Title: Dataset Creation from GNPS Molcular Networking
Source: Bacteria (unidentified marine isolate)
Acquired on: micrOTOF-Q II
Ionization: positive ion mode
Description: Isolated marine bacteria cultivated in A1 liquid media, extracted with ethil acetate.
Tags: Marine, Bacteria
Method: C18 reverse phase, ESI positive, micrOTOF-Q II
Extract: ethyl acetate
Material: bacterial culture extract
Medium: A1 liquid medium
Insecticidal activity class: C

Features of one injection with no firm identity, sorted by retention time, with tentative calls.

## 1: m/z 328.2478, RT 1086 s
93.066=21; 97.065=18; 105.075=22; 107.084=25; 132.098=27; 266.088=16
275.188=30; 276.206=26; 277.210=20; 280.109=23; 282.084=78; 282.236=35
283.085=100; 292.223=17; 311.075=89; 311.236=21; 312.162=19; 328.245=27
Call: Best ion formula, uncertain: C18H34NO4+. Much of the strong signal is not assigned to this ion.

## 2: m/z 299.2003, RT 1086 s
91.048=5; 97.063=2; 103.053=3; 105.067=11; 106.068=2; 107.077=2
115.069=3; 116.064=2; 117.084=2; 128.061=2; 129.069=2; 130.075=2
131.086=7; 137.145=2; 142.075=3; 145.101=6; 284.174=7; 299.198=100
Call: Composition C20H27O2+; not identified further.

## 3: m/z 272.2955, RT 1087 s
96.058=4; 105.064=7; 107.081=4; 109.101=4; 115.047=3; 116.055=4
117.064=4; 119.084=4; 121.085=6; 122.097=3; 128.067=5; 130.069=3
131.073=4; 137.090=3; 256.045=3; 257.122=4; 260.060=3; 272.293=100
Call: No confident formula. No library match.

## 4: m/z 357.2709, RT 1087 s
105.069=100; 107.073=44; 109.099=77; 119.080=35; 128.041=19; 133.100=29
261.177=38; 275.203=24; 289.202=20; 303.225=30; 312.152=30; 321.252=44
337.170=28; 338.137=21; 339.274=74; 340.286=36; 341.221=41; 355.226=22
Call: Small ions: 105.069 C8H9+. No confident formula. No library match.

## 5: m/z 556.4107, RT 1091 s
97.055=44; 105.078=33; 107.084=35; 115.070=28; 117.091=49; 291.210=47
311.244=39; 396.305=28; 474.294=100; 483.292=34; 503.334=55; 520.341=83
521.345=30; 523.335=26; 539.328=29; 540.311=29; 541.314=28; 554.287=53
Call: Small ions: 117.091 C6H13O2+. No confident formula. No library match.

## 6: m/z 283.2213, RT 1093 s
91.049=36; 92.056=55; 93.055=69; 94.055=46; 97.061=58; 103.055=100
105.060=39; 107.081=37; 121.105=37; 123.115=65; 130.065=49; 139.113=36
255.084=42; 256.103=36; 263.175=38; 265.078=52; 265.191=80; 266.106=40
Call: Small ions: 107.081 C3H11N2O2+. No confident formula. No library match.

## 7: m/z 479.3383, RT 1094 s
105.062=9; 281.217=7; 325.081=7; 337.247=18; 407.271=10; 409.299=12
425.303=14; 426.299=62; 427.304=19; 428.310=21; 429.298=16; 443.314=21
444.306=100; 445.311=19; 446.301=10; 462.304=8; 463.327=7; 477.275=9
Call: Precursor loses 2 H2O to 443.314, 3 H2O to 425.303. No confident formula. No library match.

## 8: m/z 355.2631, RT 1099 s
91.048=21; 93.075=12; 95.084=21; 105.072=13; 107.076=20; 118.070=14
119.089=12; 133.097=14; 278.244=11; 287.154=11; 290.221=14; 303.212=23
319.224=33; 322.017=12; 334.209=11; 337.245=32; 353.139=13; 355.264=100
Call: Best ion formula, uncertain: C24H35O2+. May be an in-source fragment. Much of the strong signal is not assigned to this ion.

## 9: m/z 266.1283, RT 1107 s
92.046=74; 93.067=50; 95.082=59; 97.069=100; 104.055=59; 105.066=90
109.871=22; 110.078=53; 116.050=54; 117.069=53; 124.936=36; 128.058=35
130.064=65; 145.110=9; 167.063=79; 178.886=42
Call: Small ions: 130.064 C9H8N+, 116.050 C8H6N+. Often a marker: 130.064 (indole methylene); isomers are possible. No confident formula. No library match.

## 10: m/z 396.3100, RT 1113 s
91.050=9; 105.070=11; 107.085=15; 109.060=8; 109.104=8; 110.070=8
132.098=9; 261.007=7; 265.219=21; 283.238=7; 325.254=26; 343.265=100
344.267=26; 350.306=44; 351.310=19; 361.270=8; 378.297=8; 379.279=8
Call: Small ions: 107.085 C8H11+, 105.070 C8H9+. No confident formula. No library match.

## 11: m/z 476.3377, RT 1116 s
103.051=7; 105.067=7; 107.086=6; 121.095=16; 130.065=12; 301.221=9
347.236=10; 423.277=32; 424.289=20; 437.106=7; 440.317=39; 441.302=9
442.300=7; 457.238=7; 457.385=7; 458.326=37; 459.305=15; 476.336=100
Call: Best ion formula, uncertain: C28H46NO5+.

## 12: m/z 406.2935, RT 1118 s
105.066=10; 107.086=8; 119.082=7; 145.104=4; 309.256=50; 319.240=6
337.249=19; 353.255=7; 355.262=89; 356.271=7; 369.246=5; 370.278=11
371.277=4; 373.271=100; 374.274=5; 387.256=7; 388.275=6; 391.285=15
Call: Composition C24H40NO4+; not identified further.

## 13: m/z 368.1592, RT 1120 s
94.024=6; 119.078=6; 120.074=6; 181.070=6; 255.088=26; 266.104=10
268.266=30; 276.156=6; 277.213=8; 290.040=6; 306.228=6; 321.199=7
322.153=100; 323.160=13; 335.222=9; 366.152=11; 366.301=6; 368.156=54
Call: Likely formula C20H21N3O4 ([M+H]+, ion C20H22N3O4+). Confidence 0.79.
Ranked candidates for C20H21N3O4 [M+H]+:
  Neocitrullamon, NC(CCCN1C(=O)NC(c2ccccc2)(c2ccccc2)C1=O)C(=O)O (0.49)
  not listed (0.51)
Peak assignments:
  368.156 = precursor
  323.160 = C19H21N3O2+•
  322.153 = C19H20N3O2+ loss of CH2O2
  255.088 = C15H13NO3+•

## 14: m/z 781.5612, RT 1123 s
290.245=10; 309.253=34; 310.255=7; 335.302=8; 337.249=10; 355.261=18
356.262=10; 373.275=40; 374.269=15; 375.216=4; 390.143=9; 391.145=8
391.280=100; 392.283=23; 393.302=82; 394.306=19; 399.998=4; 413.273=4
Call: Best ion formula, uncertain: C48H77O8+.

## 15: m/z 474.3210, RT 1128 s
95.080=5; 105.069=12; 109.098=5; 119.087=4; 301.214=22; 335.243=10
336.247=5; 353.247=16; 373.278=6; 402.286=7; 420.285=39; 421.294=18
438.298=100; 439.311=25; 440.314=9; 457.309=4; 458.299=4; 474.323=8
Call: Precursor loses 2 H2O to 438.298, 3 H2O to 420.285. Small ions: 105.069 C8H9+. No confident formula. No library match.

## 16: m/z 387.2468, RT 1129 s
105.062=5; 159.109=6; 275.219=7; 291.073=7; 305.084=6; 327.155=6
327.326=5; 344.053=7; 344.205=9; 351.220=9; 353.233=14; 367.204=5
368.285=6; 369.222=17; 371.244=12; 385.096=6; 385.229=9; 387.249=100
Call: No confident formula. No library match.

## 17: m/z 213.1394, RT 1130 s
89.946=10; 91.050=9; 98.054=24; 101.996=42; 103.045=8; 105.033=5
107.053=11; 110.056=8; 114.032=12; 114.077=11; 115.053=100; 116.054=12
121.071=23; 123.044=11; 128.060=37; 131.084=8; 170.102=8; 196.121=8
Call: Best ion formula, uncertain: C14H17N2+. Confidence 0.64.
Ranked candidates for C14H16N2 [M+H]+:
  napamezole, C1=C(CC2=NCCN2)CCc2ccccc21 (0.26)
  not listed (0.74)
Peak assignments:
  131.084 = C10H11+ loss of C4H6N2
  128.060 = C10H8+•
  115.053 = C9H7+ loss of C5H10N2

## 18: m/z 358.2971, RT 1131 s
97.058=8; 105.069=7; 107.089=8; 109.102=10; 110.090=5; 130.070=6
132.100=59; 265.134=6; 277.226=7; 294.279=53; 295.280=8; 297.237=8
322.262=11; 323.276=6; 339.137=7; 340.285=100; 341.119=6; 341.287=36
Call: Best ion formula, uncertain: C20H40NO4+. Confidence 0.84.
Peak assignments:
  340.285 = C20H38NO3+ loss of H2O
  294.279 = C19H36NO+ loss of CH2O2 + H2O
  109.102 = C8H13+
  105.069 = C8H9+

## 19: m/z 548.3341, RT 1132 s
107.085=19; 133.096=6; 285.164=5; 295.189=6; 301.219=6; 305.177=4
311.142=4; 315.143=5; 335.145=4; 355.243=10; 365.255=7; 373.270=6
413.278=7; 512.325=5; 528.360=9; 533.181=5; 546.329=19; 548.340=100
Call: Small ions: 133.096 C5H13N2O2+, 107.085 C8H11+. No confident formula. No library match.

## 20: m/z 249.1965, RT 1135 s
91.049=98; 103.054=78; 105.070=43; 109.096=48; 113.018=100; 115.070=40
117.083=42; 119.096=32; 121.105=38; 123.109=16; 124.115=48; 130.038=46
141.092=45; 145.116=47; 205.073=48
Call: Small ions: 105.070 C8H9+, 103.054 C8H7+. No confident formula. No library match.

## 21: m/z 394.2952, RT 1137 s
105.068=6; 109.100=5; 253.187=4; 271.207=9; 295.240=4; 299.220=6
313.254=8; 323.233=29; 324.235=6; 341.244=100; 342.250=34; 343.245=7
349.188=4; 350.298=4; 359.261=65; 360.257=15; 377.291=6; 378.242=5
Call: Likely formula C23H36O4 ([M+NH4]+, ion C23H40NO4+).

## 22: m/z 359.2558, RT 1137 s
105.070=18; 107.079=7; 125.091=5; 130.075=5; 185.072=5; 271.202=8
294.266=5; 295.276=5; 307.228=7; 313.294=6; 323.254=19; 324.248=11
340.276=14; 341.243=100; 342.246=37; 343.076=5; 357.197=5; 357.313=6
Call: Precursor loses H2O to 341.243. Small ions: 105.070 C8H9+. No confident formula. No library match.

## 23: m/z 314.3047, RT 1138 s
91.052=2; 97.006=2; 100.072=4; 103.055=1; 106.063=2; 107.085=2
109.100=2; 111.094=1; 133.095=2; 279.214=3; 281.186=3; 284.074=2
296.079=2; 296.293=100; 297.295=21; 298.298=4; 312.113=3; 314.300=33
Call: Precursor loses H2O to 296.293. Tentative formulas, best first: C19H40NO2+ (31% of fragment height). If right, neutral C19H39NO2, [M+H]+. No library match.

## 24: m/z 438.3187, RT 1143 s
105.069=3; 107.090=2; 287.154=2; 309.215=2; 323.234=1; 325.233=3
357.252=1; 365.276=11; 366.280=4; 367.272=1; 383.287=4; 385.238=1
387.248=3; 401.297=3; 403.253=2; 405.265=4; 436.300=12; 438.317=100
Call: Composition C23H45NNaO5+; not identified further. This ion alone may not settle the call.

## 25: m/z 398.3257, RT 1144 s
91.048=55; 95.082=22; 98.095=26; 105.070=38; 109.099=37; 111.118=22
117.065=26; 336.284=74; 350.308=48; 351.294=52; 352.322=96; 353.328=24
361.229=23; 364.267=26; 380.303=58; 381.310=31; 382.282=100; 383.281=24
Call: Best ion formula, uncertain: C23H44NO4+.
